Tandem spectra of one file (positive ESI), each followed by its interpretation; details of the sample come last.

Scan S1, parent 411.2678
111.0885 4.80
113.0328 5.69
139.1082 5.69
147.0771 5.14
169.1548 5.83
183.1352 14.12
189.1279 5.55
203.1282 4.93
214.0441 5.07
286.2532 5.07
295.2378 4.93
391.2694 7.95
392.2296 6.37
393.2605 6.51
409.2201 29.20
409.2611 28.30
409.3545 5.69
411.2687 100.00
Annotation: Precursor loses H2O to 393.2605. By mass alone: 113.0328 C4H5N2O2+. No confident formula. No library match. Retention 315 s.

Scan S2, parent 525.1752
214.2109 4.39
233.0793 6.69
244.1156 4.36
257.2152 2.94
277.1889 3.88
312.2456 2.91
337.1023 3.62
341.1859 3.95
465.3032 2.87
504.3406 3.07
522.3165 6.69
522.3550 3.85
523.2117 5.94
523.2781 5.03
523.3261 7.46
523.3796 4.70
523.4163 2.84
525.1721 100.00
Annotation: Tentative composition C26H30NaO10+. Another ion of the same compound would help confirm this. Retention 335 s.

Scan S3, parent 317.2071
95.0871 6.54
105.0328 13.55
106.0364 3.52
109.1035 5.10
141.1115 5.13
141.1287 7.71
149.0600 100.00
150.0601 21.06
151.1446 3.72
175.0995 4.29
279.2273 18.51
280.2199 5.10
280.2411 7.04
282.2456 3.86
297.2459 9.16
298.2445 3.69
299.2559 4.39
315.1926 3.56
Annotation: Tentative composition C18H30NaO3+. Another ion of the same compound would help confirm this. Confidence 0.62. Retention 337 s.

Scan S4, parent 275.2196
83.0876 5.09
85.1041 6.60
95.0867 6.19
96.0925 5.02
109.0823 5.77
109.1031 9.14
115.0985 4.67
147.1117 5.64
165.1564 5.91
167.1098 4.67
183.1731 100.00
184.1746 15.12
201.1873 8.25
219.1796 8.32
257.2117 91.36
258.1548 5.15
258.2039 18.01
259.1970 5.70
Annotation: Precursor loses H2O to 257.2117. Tentatively the lipid MG 12:0 (C15H30O4, [M+H]+). This scan alone may not settle the call. Confidence 0.53. Retention 346 s.

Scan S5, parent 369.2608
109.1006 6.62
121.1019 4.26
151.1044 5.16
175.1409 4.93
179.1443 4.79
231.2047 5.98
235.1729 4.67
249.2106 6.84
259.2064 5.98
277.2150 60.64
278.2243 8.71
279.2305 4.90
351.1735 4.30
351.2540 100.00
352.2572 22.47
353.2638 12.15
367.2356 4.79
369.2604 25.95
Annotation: Precursor loses H2O to 351.2540. Peaks explained: 351.2540 C21H35O4+, 277.2150 C18H29O2+, 259.2064 C18H27O+, 109.1006 C8H13+. Tentative composition C21H37O5+. Confidence 0.60. Retention 344 s.

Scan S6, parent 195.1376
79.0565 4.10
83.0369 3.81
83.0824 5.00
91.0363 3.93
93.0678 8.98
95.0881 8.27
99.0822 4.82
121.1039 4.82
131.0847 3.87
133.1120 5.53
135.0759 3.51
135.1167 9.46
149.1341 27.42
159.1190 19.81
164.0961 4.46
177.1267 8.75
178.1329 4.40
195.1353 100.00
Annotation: Precursor loses H2O to 177.1267, CH5N to 164.0961, CH2O2 to 149.1341, C2H4O2 to 135.1167. By mass alone: 149.1341 C11H17+, 99.0822 C6H11O+. No confident formula. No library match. Retention 319 s.

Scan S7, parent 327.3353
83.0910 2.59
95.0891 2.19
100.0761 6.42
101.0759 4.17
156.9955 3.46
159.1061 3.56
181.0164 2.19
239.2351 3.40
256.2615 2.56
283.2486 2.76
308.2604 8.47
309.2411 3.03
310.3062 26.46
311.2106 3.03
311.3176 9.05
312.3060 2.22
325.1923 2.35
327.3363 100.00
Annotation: Ion C20H43N2O+, likely [M+H]+ of C20H42N2O; structure open. Retention 350 s.

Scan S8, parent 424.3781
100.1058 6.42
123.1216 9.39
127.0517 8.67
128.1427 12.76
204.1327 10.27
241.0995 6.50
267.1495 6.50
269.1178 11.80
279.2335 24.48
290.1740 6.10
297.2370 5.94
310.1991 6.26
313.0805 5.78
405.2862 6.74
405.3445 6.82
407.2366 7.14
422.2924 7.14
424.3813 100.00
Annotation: By mass alone: 128.1427 C8H18N+. No confident formula. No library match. Retention 320 s.

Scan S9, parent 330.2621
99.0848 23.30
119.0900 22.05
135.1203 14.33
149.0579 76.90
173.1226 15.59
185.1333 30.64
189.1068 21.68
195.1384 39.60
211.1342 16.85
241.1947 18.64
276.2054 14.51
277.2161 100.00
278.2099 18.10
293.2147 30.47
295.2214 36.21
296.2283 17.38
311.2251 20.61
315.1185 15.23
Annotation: Tentative composition C18H36NO4+. Retention 316 s.

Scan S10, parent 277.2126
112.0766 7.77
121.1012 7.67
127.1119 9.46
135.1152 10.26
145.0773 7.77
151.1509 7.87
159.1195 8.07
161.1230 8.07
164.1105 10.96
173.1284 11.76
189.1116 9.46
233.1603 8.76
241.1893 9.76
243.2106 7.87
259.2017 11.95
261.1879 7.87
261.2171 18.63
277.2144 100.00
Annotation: Precursor loses H2O to 259.2017. Tentative composition C18H29O2+. This scan alone may not settle the call. Retention 330 s.

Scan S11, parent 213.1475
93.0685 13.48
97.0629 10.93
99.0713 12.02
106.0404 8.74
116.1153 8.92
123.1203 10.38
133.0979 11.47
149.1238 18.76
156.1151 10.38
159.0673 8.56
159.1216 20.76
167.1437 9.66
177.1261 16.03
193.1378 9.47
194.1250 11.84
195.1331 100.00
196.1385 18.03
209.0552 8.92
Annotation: Precursor loses 2 H2O to 177.1261. Tentative composition C12H21O3+. Retention 319 s.

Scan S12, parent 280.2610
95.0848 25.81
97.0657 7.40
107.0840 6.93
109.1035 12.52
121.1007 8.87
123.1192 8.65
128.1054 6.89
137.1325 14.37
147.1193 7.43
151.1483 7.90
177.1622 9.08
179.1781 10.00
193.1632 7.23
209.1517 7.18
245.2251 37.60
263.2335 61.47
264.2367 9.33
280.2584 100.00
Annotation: Precursor loses NH3 to 263.2335, H2O + NH3 to 245.2251. No confident formula. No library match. Retention 342 s.

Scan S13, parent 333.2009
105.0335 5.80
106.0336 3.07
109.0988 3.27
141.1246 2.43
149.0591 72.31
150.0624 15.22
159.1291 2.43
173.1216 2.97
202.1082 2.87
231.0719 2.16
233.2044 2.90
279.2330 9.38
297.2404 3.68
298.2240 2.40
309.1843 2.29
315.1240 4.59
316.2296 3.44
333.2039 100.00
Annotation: Tentative composition C20H29O4+. This scan alone may not settle the call. Confidence 0.67. Retention 338 s.

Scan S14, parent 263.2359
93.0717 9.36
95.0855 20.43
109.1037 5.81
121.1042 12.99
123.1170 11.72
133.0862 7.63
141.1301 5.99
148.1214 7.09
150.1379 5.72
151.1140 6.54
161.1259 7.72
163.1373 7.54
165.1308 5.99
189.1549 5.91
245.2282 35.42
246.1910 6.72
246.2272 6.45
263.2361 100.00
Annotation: Precursor loses H2O to 245.2282. The ion is C18H31O+. Retention 345 s.

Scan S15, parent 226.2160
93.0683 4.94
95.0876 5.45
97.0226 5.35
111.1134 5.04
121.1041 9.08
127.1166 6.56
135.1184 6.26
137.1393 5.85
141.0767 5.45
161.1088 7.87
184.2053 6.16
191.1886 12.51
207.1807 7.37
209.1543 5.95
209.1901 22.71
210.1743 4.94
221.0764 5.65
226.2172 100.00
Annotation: Precursor loses NH3 to 209.1901, C2H2O to 184.2053. Fragment formulas: 209.1901 C14H25O+, 184.2053 C12H26N+, 93.0683 C7H9+. Tentative composition C14H28NO+. Retention 351 s.

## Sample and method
Source given for the study: environmental samples
MS platform: maXis
Method: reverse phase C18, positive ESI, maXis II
Treatment: cadaver decomposition
Setting: semi-arid steppe facility
Material: soil swab near human cadaver
Project: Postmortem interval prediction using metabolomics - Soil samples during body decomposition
